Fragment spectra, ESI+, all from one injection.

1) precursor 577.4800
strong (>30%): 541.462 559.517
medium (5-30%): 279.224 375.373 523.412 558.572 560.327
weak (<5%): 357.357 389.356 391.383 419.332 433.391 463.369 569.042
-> The ion is C36H65O5+. This scan alone may not settle the call. Retention 9.0 min.

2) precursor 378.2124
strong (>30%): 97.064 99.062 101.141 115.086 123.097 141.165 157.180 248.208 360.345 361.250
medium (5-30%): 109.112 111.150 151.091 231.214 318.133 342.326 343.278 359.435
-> Small ions: 115.086 C5H11N2O+. No formula scored well. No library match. Retention 9.1 min.

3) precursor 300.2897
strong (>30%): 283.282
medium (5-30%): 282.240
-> The ion is C18H38NO2+. Much of the strong signal is not assigned to this ion. Retention 9.1 min.

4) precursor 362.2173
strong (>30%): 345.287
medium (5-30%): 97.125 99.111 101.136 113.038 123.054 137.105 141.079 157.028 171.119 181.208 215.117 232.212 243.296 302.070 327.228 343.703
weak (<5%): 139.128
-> The ion is C17H32NO7+. This scan alone may not settle the call. Retention 9.1 min.

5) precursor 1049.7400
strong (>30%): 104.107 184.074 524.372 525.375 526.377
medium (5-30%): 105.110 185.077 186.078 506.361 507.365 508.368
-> Best ion formula, uncertain: C52H109N2O14P2+. What was isolated is the M+2 isotope of that ion. Retention 9.2 min.

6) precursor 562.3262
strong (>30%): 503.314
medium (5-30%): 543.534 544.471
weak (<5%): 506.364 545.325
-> A weak lead: LPC 18:0, C26H54NO7P, [M+K]+. This scan alone may not settle the call. Retention 9.2 min.

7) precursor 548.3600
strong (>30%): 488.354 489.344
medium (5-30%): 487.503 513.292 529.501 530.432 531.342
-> Best ion formula, uncertain: C26H54NNaO7P+. What was isolated is the M+2 isotope of that ion. Retention 9.3 min.

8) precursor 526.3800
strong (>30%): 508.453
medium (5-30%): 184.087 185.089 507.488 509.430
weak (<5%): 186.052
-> Best ion formula, uncertain: C26H55NO7P+. What was isolated is the M+2 isotope of that ion. Retention 9.3 min.

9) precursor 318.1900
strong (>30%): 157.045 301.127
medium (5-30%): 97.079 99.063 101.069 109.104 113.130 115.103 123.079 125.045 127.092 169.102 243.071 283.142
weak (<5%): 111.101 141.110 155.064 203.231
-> Best ion formula, uncertain: C15H28NO6+. This scan alone may not settle the call. Much of the strong signal is not assigned to this ion. Retention 9.4 min.

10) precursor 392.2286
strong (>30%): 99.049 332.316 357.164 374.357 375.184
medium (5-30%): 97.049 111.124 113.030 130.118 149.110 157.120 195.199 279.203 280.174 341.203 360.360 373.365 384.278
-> Best ion formula, uncertain: C18H34NO8+. This scan alone may not settle the call. Retention 9.5 min.

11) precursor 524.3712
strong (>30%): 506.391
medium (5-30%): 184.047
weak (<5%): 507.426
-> Best ion formula, uncertain: C26H55NO7P+. This scan alone may not settle the call. Much of the strong signal is not assigned to this ion. Retention 9.5 min.

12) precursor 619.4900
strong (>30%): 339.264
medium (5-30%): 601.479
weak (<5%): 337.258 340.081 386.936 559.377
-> Candidate ion formulas, none certain: C33H67N2O8+ 0.37; C36H68NaO6+ 0.09. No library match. Retention 9.5 min.

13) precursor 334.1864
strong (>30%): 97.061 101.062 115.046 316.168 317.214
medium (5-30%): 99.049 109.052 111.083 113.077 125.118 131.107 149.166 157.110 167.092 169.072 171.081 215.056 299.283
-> Losses from the precursor: C8H13NO5 to 131.107. Small ions: 131.107 C7H15O2+. No formula scored well. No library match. Retention 9.6 min.

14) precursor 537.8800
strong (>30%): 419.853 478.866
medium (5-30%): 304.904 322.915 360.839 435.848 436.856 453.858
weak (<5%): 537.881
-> Likely inorganic or metal-containing ion. Retention 9.6 min.

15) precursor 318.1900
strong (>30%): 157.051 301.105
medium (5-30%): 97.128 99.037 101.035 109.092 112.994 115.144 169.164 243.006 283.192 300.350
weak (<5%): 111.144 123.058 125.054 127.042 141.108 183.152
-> The ion is C15H28NO6+. This scan alone may not settle the call. Much of the strong signal is not assigned to this ion. Retention 9.8 min.

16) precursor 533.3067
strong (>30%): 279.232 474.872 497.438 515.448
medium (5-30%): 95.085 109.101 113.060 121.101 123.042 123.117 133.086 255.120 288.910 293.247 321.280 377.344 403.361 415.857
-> Best ion formula, uncertain: C28H46NaO8+. This scan alone may not settle the call. Retention 9.8 min.

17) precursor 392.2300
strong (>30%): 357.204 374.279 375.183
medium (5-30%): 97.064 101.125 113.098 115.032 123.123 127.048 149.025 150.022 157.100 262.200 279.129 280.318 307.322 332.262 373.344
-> Best ion formula, uncertain: C18H34NO8+. This scan alone may not settle the call. Retention 9.8 min.

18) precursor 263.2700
strong (>30%): 132.138 [C7H18NO+ (loss of C7H17NO)]
medium (5-30%): 104.992 245.153 245.227
weak (<5%): 95.085 109.101 121.101 123.080 123.117 137.096 203.106 217.159 245.117 245.190
-> Best ion formula, uncertain: C14H35N2O2+. Retention 9.9 min.

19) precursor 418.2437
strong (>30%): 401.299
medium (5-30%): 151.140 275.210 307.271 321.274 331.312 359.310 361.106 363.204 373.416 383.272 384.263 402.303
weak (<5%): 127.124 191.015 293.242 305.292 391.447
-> Best ion formula, uncertain: C20H36NO8+. This scan alone may not settle the call. Much of the strong signal is not assigned to this ion. Retention 9.9 min.

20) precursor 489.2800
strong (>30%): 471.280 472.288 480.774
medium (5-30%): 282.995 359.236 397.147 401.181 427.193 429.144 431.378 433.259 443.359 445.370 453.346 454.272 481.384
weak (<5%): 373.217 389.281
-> Best ion formula, uncertain: C26H42NaO7+. This scan alone may not settle the call. Retention 9.9 min.

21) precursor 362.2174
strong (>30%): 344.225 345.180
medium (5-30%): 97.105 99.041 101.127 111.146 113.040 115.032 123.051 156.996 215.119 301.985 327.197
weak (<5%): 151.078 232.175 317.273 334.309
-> The ion is C17H32NO7+. This scan alone may not settle the call. Retention 10.1 min.

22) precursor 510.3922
strong (>30%): 104.107 [C5H14NO+] 510.392 [C26H57NO6P+ (precursor)]
medium (5-30%): 184.074 [C5H15NO4P+]
weak (<5%): 125.000 [C2H6O4P+]
-> Probably LPC O-18:0, C26H56NO6P, as [M+H]+. Retention 10.2 min.

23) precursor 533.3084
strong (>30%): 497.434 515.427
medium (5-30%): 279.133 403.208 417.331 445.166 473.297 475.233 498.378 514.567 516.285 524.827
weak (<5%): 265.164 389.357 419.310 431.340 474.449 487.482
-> Best ion formula, uncertain: C28H46NaO8+. This scan alone may not settle the call. Retention 10.2 min.

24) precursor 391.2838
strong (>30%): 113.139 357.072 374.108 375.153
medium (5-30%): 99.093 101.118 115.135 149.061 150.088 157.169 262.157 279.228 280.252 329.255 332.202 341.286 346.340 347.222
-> Best ion formula, uncertain: C24H39O4+. Retention 10.3 min.

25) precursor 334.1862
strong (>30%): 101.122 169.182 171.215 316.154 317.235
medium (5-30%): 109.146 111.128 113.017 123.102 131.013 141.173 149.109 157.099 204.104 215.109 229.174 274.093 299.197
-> Best ion formula, uncertain: C15H28NO7+. This scan alone may not settle the call. Retention 10.3 min.

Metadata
Source: Homo sapiens
MS platform: LTQ Velos ETD
Study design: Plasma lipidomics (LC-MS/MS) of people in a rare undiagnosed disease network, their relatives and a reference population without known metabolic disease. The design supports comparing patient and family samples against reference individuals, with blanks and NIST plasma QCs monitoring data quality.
Material: blood plasma
Method: LC-MS/MS lipidomics positive mode
Clinical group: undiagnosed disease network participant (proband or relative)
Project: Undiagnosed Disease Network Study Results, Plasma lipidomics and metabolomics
